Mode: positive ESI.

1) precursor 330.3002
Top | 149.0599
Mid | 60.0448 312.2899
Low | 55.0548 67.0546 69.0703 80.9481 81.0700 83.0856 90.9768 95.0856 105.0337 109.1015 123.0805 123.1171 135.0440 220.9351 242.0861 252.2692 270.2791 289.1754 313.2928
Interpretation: The ion is C19H40NO3+. Retention 5.7 min.

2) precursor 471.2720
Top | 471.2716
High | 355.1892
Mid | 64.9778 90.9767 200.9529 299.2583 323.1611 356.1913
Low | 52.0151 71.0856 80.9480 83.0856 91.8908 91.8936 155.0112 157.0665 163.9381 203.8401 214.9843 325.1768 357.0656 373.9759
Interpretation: Ion formula probably C26H40NaO6+. Retention 5.3 min.

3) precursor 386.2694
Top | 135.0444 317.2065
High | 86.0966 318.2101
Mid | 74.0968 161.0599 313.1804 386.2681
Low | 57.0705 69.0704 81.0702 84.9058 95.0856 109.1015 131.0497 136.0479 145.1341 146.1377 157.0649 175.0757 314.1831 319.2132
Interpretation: [M+H]+ of C24H35NO3; a weak lead is CC(C)CNC(=O)C=CCCCCCCCCC=Cc1ccc2c(c1)OCO2 or something close to it. Class: Benzodioxoles. Retention 6.3 min.
Candidates for C24H35NO3 [M+H]+, with the chance of each: CC(C)CNC(=O)C=CCCCCCCCCC=Cc1ccc2c(c1)OCO2 50%; other 50%
Fragment ions: m/z 57.0705 C4H9+; m/z 74.0968 C4H12N+; m/z 81.0702 C6H9+; m/z 86.0966 C5H12N+; m/z 95.0856 C7H11+; m/z 109.1015 C8H13+; m/z 135.0444 C8H7O2+; m/z 157.0649 C11H9O+; m/z 161.0599 C10H9O2+; m/z 175.0757 C11H11O2+; m/z 313.1804 C20H25O3+ loss of C4H11N; m/z 386.2681 C24H36NO3+ precursor

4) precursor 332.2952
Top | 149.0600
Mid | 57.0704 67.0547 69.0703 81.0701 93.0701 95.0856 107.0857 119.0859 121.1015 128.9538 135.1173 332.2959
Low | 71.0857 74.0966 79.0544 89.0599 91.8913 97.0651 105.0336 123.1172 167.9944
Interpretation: Ion formula probably C22H38NO+. Retention 6.7 min.
Fragment ions: m/z 57.0704 C4H9+; m/z 67.0547 C5H7+; m/z 69.0703 C5H9+; m/z 71.0857 C5H11+; m/z 74.0966 C4H12N+; m/z 79.0544 C6H7+; m/z 81.0701 C6H9+; m/z 93.0701 C7H9+; m/z 95.0856 C7H11+; m/z 97.0651 C6H9O+; m/z 105.0336 C7H5O+; m/z 107.0857 C8H11+; m/z 119.0859 C9H11+; m/z 121.1015 C9H13+; m/z 123.1172 C9H15+; m/z 135.1173 C10H15+; m/z 332.2959 C22H38NO+ precursor

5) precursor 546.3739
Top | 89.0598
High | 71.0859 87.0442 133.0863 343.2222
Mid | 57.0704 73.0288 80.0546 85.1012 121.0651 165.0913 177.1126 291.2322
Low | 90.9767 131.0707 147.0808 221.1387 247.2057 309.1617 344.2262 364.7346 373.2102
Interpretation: Fragments with one fitting formula: 133.0863 C6H13O3+, 131.0707 C6H11O3+, 121.0651 C8H9O+, 89.0598 C4H9O2+, 87.0442 C4H7O2+, 85.1012 C6H13+, 73.0288 C3H5O2+, 71.0859 C5H11+, 57.0704 C4H9+. Possible markers: 133.0863 (polyethylene glycol unit), 89.0598 (polyethylene glycol unit). Retention 5.6 min.

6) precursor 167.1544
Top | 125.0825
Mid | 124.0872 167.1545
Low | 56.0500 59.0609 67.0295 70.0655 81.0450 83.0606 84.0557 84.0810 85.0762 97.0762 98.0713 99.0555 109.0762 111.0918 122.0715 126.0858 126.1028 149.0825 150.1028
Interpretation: Ion formula probably C10H19N2+. The call may need more than this one scan. Some main peaks are unassigned, so the spectrum may be mixed. Retention 7.5 min.

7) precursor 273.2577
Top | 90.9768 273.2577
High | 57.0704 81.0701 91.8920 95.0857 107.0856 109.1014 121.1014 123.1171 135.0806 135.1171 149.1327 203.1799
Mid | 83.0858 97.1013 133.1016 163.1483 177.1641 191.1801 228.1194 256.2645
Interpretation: The ion is C20H33+. Retention 5.9 min.
Fragment ions: m/z 57.0704 C4H9+; m/z 81.0701 C6H9+; m/z 83.0858 C6H11+; m/z 95.0857 C7H11+; m/z 97.1013 C7H13+; m/z 107.0856 C8H11+; m/z 109.1014 C8H13+; m/z 121.1014 C9H13+; m/z 123.1171 C9H15+; m/z 133.1016 C10H13+; m/z 135.1171 C10H15+; m/z 149.1327 C11H17+; m/z 163.1483 C12H19+; m/z 177.1641 C13H21+ loss of C7H12; m/z 191.1801 C14H23+ loss of C6H10; m/z 203.1799 C15H23+ loss of C5H10; m/z 273.2577 C20H33+ precursor

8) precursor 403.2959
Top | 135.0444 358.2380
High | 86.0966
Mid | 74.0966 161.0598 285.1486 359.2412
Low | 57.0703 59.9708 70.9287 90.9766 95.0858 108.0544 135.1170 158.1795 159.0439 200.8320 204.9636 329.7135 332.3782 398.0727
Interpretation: Ion formula probably C24H39N2O3+. Retention 5.8 min.
Candidates for C24H35NO3 [M+NH4]+, with the chance of each: CC(C)CNC(=O)C=CCCCCCCCCC=Cc1ccc2c(c1)OCO2 17%; other 83%
Fragment ions: m/z 57.0703 C4H9+; m/z 74.0966 C4H12N+; m/z 86.0966 C5H12N+; m/z 95.0858 C7H11+; m/z 135.0444 C8H7O2+; m/z 135.1170 C10H15+; m/z 159.0439 C10H7O2+; m/z 161.0598 C10H9O2+; m/z 358.2380 C22H32NO3+ loss of C2H7N

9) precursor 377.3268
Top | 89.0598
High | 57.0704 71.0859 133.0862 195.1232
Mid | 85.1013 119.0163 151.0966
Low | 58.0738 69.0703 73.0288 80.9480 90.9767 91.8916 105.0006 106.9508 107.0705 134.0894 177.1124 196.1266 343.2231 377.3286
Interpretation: [M+H]+ of C21H44O5; a weak lead is 2-[2-[2-(2-tridecoxyethoxy)ethoxy]ethoxy]ethanol, CCCCCCCCCCCCCOCCOCCOCCOCCO or something close to it. Class: Organooxygen compounds. Retention 6.1 min.
Candidates for C21H44O5 [M+H]+, with the chance of each: 2-[2-[2-(2-tridecoxyethoxy)ethoxy]ethoxy]ethanol, CCCCCCCCCCCCCOCCOCCOCCOCCO 57%; other 43%
Fragment ions: m/z 57.0704 C4H9+; m/z 71.0859 C5H11+; m/z 73.0288 C3H5O2+; m/z 85.1013 C6H13+; m/z 107.0705 C4H11O3+; m/z 151.0966 C6H15O4+; m/z 195.1232 C8H19O5+; m/z 377.3286 C21H45O5+ precursor

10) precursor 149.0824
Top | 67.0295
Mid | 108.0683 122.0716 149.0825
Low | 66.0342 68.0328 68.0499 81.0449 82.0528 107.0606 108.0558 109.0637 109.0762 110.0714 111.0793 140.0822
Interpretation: Likely formula C7H8N4 ([M+H]+, ion C7H9N4+). Retention 7.5 min.
Candidates for C7H8N4 [M+H]+, with the chance of each: (2,6-dimethylpyrimidin-4-yl)cyanamide, Cc1cc(NC#N)nc(C)n1 23%; (4,6-Dimethylpyrimidin-2-yl)cyanamide, Cc1cc(C)nc(NC#N)n1 14%; 5,7-dimethyl-[1,2,4]triazolo[1,5-a]pyrimidine, Cc1cc(C)n2ncnc2n1 10%; other 53%
Fragment ions: m/z 67.0295 C3H3N2+ loss of C4H6N2; m/z 107.0606 C6H7N2+ loss of CH2N2; m/z 108.0558 C5H6N3+ loss of C2H3N; m/z 108.0683 C6H8N2+•; m/z 109.0762 C6H9N2+ loss of CN2; m/z 122.0716 C6H8N3+ loss of HCN; m/z 149.0825 C7H9N4+ precursor

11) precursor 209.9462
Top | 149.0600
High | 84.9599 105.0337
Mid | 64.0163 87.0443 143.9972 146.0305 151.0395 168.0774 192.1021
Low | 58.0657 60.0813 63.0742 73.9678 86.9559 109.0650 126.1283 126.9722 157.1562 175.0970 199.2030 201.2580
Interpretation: No confident match or formula. Retention 8.6 min.

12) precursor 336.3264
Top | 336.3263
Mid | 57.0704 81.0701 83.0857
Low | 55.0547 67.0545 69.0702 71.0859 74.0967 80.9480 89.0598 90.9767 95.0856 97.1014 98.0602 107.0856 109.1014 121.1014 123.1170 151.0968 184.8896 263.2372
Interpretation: Ion formula probably C22H42NO+. Retention 7.2 min.
Fragment ions: m/z 55.0547 C4H7+; m/z 57.0704 C4H9+; m/z 67.0545 C5H7+; m/z 69.0702 C5H9+; m/z 71.0859 C5H11+; m/z 74.0967 C4H12N+; m/z 81.0701 C6H9+; m/z 83.0857 C6H11+; m/z 95.0856 C7H11+; m/z 97.1014 C7H13+; m/z 98.0602 C5H8NO+; m/z 107.0856 C8H11+; m/z 109.1014 C8H13+; m/z 121.1014 C9H13+; m/z 123.1170 C9H15+; m/z 263.2372 C18H31O+ loss of C4H11N; m/z 336.3263 C22H42NO+ precursor

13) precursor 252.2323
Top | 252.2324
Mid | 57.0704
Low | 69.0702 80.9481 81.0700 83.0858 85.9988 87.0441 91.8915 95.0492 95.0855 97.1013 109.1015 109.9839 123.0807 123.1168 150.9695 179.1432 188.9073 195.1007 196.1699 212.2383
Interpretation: Likely formula C16H29NO ([M+H]+, ion C16H30NO+). Retention 5.9 min.
Fragment ions: m/z 57.0704 C4H9+; m/z 69.0702 C5H9+; m/z 81.0700 C6H9+; m/z 83.0858 C6H11+; m/z 95.0492 C6H7O+; m/z 95.0855 C7H11+; m/z 97.1013 C7H13+; m/z 109.1015 C8H13+; m/z 123.0807 C8H11O+; m/z 123.1168 C9H15+; m/z 179.1432 C12H19O+ loss of C4H11N; m/z 196.1699 C12H22NO+ loss of C4H8; m/z 252.2324 C16H30NO+ precursor

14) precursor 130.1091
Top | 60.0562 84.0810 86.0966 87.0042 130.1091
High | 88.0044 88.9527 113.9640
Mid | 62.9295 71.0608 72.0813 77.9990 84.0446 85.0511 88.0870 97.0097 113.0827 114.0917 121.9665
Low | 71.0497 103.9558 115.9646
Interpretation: Likely formula C4H11N5 ([M+H]+, ion C4H12N5+). Some main peaks are unassigned, so the spectrum may be mixed. Retention 8.5 min.

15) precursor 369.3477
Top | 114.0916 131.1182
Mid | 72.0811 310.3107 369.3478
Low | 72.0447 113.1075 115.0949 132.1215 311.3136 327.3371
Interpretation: [M+H]+ of C22H44N2O2; a weak lead is CCCCCCCCCCCCCCCC(=O)NCCCCNC(C)=O or something close to it. This structure is predicted, not taken from a compound database. Class: Carboximidic acids and derivatives. Retention 6.1 min.
Candidates for C22H44N2O2 [M+H]+, with the chance of each: CCCCCCCCCCCCCCCC(=O)NCCCCNC(C)=O (in silico) 79%; other 21%
Fragment ions: m/z 72.0811 C4H10N+; m/z 113.1075 C6H13N2+; m/z 114.0916 C6H12NO+; m/z 131.1182 C6H15N2O+; m/z 310.3107 C20H40NO+ loss of C2H5NO; m/z 369.3478 C22H45N2O2+ precursor

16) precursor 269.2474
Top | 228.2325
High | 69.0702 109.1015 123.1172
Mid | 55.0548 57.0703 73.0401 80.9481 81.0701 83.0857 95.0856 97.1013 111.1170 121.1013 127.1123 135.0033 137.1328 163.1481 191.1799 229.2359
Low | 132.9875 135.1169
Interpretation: The ion is C17H33O2+. Retention 5.7 min.
Fragment ions: m/z 55.0548 C4H7+; m/z 57.0703 C4H9+; m/z 69.0702 C5H9+; m/z 81.0701 C6H9+; m/z 83.0857 C6H11+; m/z 95.0856 C7H11+; m/z 97.1013 C7H13+; m/z 109.1015 C8H13+; m/z 111.1170 C8H15+; m/z 121.1013 C9H13+; m/z 123.1172 C9H15+; m/z 127.1123 C8H15O+; m/z 135.1169 C10H15+; m/z 137.1328 C10H17+; m/z 191.1799 C14H23+ loss of C3H10O2

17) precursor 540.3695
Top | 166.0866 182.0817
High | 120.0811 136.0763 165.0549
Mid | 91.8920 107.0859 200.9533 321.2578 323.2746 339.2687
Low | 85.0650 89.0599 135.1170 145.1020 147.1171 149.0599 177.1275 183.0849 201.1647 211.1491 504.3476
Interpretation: [M+H]+ of C33H49NO5; a weak lead is tyrosinolithocholic acid, CC(CCC(=O)NC(Cc1ccc(O)cc1)C(=O)O)C1CCC2C3CCC4CC(O)CCC4(C)C3CCC12C or something close to it. Retention 5.2 min.
Candidates for C33H49NO5 [M+H]+, with the chance of each: tyrosinolithocholic acid, CC(CCC(=O)NC(Cc1ccc(O)cc1)C(=O)O)C1CCC2C3CCC4CC(O)CCC4(C)C3CCC12C 32%; CC(CCC(=O)NC(Cc1ccc(O)cc1)C(=O)O)C1CCC2C3C(O)CC4CCCCC4(C)C3CCC12C (in silico) 4%; other 64%
Fragment ions: m/z 85.0650 C5H9O+; m/z 107.0859 C8H11+; m/z 120.0811 C8H10N+; m/z 135.1170 C10H15+; m/z 136.0763 C8H10NO+; m/z 145.1020 C11H13+; m/z 147.1171 C11H15+; m/z 149.0599 C9H9O2+; m/z 165.0549 C9H9O3+; m/z 166.0866 C9H12NO2+; m/z 177.1275 C12H17O+; m/z 182.0817 C9H12NO3+; m/z 201.1647 C15H21+; m/z 211.1491 C16H19+; m/z 321.2578 C24H33+; m/z 323.2746 C24H35+; m/z 339.2687 C24H35O+; m/z 504.3476 C33H46NO3+ loss of 2 H2O

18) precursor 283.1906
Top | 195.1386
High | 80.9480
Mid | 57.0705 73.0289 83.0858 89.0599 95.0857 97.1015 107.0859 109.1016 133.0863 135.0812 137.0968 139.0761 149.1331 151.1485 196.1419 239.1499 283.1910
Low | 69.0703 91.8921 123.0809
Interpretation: Likely formula C16H26O4 ([M+H]+, ion C16H27O4+). Retention 5.2 min.
Fragment ions: m/z 57.0705 C4H9+; m/z 69.0703 C5H9+; m/z 73.0289 C3H5O2+; m/z 83.0858 C6H11+; m/z 95.0857 C7H11+; m/z 97.1015 C7H13+; m/z 107.0859 C8H11+; m/z 109.1016 C8H13+; m/z 123.0809 C8H11O+; m/z 135.0812 C9H11O+; m/z 137.0968 C9H13O+; m/z 139.0761 C8H11O2+; m/z 149.1331 C11H17+; m/z 151.1485 C11H19+; m/z 195.1386 C12H19O2+ loss of C4H8O2; m/z 283.1910 C16H27O4+ precursor

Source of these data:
Organism or sample type: Homo sapiens
Instrument: Q Exactive
Study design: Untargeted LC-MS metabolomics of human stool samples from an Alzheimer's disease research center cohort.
Material: stool
Title: U19 Stanford ADRC Samples
